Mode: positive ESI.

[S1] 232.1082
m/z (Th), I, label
71.1010, 4, 
72.0813, 6, C4H10N+ (loss of C8H4N2O2)
84.0811, 12, C5H10N+ (loss of C7H4N2O2)
86.0970, 13, 
90.0552, 5, C3H8NO2+ (loss of C9H6N2)
107.0493, 7, C7H7O+ (loss of C5H7N3O)
113.0710, 6, C5H9N2O+ (loss of C7H5NO)
120.0446, 39, C7H6NO+ (loss of C5H8N2O)
134.0598, 7, C8H8NO+ (loss of C4H6N2O)
189.2293, 6, 
214.1802, 6, 
232.1086, 100, C12H14N3O2+ (precursor)
-> Tentative composition C12H14N3O2+. The call may need more than this one scan. Confidence 0.76. RT = 2.5 min

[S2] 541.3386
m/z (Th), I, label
70.0657, 12, C4H8N+
84.0813, 13, C5H10N+
112.1125, 31, C7H14N+
129.1387, 28, C7H17N2+
142.9157, 7, 
151.0749, 13, C9H11O2+
185.9262, 7, 
191.0703, 100, C11H11O3+
192.0737, 8, 
234.8343, 7, 
248.1283, 20, C14H18NO3+
266.2788, 7, 
349.9893, 7, 
377.2542, 11, C20H33N4O3+ (loss of C10H12O2)
430.2514, 9, 
481.7615, 8, 
541.3376, 60, C30H45N4O5+ (precursor)
-> Ion C30H45N4O5+, likely [M+H]+ of C30H44N4O5; structure open. Confidence 0.86. RT = 2.5 min

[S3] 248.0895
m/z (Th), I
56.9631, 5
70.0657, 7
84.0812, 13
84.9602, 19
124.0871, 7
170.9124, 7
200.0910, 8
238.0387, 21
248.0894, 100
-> Tentative composition C11H15NNaO4+. A better scan would help confirm this. RT = 2.6 min

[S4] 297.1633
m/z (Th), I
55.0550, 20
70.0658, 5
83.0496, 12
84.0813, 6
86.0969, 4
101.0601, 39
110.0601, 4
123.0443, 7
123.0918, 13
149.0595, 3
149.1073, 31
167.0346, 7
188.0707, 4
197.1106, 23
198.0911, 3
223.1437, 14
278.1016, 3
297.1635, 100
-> Tentative formulas, best first: C15H25N2O2S+, score 0.14. Small ions: 149.1073 C9H13N2+, 123.0918 C7H11N2+, 123.0443 C7H7O2+, 110.0601 C6H8NO+, 101.0601 C5H9O2+, 86.0969 C5H12N+, 84.0813 C5H10N+, 83.0496 C5H7O+, 70.0658 C4H8N+. Possible markers: 84.0813 (lysine or pipecolate immonium). RT = 2.6 min

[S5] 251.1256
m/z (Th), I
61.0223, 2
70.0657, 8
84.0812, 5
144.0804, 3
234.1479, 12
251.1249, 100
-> Small ions: 144.0804 C10H10N+, 84.0812 C5H10N+, 70.0657 C4H8N+. Possible markers: 84.0812 (lysine or pipecolate immonium), 70.0657 (proline immonium). RT = 2.6 min

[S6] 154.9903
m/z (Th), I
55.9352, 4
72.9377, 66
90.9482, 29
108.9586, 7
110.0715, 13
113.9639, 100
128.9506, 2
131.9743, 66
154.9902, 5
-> Likely inorganic or metal-containing ion. Confidence 0.80. RT = 2.6 min

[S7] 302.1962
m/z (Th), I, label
55.0549, 5, C4H7+
70.0657, 9, C4H8N+
84.0813, 18, C5H10N+
86.0969, 28, C5H12N+
100.0760, 16, C5H10NO+
101.0600, 13, C5H9O2+
110.0711, 6, 
112.0760, 45, C6H10NO+ (loss of C9H18O4)
121.1009, 5, C9H13+ (loss of C6H15NO5)
140.0707, 38, C7H10NO2+ (loss of C8H18O3)
142.1228, 6, C8H16NO+ (loss of C7H12O4)
149.0963, 6, C10H13O+ (loss of C5H15NO4)
166.1229, 8, C10H16NO+ (loss of C5H12O4)
184.1325, 22, C10H18NO2+ (loss of C5H10O3)
238.1799, 6, C14H24NO2+ (loss of CH2O2 + H2O)
266.1751, 30, C15H24NO3+ (loss of 2 H2O)
284.1394, 10, 
302.1957, 100, C15H28NO5+ (precursor)
-> Ion C15H28NO5+, likely [M+H]+ of C15H27NO5; structure open. A better scan would help confirm this. Confidence 0.86. RT = 2.6 min

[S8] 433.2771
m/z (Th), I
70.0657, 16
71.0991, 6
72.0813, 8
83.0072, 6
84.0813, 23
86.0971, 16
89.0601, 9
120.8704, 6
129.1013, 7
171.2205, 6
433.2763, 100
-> Small ions: 89.0601 C4H9O2+, 86.0971 C5H12N+, 84.0813 C5H10N+, 72.0813 C4H10N+, 70.0657 C4H8N+. Possible markers: 89.0601 (polyethylene glycol unit), 86.0971 (leucine or isoleucine immonium), 84.0813 (lysine or pipecolate immonium). RT = 2.6 min

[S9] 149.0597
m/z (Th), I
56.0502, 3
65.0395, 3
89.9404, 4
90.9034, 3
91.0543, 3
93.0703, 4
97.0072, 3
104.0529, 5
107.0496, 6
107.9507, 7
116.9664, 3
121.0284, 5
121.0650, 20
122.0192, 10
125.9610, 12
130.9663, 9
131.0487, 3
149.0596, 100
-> Composition C9H9O2+; not identified further. RT = 2.6 min

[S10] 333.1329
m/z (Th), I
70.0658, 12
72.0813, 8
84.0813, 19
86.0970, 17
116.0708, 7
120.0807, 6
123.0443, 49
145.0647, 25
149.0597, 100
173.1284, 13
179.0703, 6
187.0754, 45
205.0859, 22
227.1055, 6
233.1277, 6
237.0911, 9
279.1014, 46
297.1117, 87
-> Losses from the precursor: 2 H2O to 297.1117, 3 H2O to 279.1014, C6H10O4 to 187.0754. Small ions: 123.0443 C7H7O2+, 120.0807 C8H10N+, 116.0708 C5H10NO2+, 86.0970 C5H12N+, 84.0813 C5H10N+, 72.0813 C4H10N+, 70.0658 C4H8N+. Possible markers: 86.0970 (leucine or isoleucine immonium), 84.0813 (lysine or pipecolate immonium). RT = 2.7 min

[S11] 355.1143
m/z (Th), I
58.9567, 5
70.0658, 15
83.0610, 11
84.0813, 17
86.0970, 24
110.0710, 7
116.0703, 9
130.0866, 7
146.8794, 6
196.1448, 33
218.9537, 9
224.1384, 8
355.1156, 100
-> Small ions: 130.0866 C6H12NO2+, 116.0703 C5H10NO2+, 110.0710 C5H8N3+, 86.0970 C5H12N+, 84.0813 C5H10N+, 83.0610 C4H7N2+, 70.0658 C4H8N+. Possible markers: 110.0710 (histidine immonium), 86.0970 (leucine or isoleucine immonium), 84.0813 (lysine or pipecolate immonium). RT = 2.7 min

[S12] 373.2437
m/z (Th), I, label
70.0658, 8, C4H8N+
72.0814, 4, C4H10N+
84.0813, 13, C5H10N+
86.0969, 100, C5H12N+
87.0999, 6, 
116.0708, 8, C5H10NO2+
129.1022, 4, C6H13N2O+
131.1184, 11, C6H15N2O+
132.1023, 20, C6H14NO2+
157.1344, 4, 
196.1446, 7, C10H18N3O+ (loss of C7H15NO4)
197.1285, 9, C10H17N2O2+ (loss of C7H16N2O3)
208.0964, 7, 
214.1549, 5, C10H20N3O2+ (loss of C7H13NO3)
225.1235, 13, C11H17N2O3+ (loss of C6H16N2O2)
242.1499, 31, C11H20N3O3+ (loss of C6H13NO2)
242.1719, 5, 
243.1343, 9, C11H19N2O4+ (loss of C6H14N2O)
-> [M+H]+ of C17H32N4O5; a weak lead is Gln-Leu-Ile, CCC(C)C(NC(=O)C(CC(C)C)NC(=O)C(N)CCC(N)=O)C(=O)O or something close to it. Confidence 0.51. RT = 2.7 min

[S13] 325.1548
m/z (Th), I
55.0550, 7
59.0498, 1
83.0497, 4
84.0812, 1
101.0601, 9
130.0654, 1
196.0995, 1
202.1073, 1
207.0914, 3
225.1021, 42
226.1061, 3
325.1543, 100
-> Tentative formulas, best first: C19H21N2O3+, score 0.55. If right, neutral C19H20N2O3, [M+H]+. Under C19H21N2O3+: fragments: 225.1021 C14H13N2O+, 207.0914 C14H11N2+, 101.0601 C5H9O2+, 83.0497 C5H7O+, 55.0550 C4H7+. RT = 2.7 min

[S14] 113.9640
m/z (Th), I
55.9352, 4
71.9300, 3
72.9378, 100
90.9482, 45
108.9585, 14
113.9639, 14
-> Probably not a sample metabolite as such: iron adduct ion, FeC2H4NO+. Confidence 0.97. RT = 2.7 min

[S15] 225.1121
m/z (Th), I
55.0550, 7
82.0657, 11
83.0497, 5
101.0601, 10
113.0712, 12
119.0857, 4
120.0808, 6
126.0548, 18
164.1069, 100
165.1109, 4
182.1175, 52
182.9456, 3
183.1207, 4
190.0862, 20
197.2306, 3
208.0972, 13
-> Tentative composition C12H17O4+. Another ion of the same compound would help confirm this. Much of the strong signal is not assigned to this ion. RT = 2.7 min

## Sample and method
Organism or sample type: Rattus norvegicus
Mass spectrometer: Q Exactive
Preparation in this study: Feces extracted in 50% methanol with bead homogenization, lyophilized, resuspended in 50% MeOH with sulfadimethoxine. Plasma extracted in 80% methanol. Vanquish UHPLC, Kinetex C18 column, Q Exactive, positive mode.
Run details: treatment: control diet; method: C18 reverse phase, positive mode, Q Exactive; latitude and longitude as deposited: 42.06 N, 87.67 W; strain: Sprague Dawley; time: time point 1; material: feces; extract: methanol-water methanol-water (1:1)
Study: ONR Primary - Stool and Plasma
MassIVE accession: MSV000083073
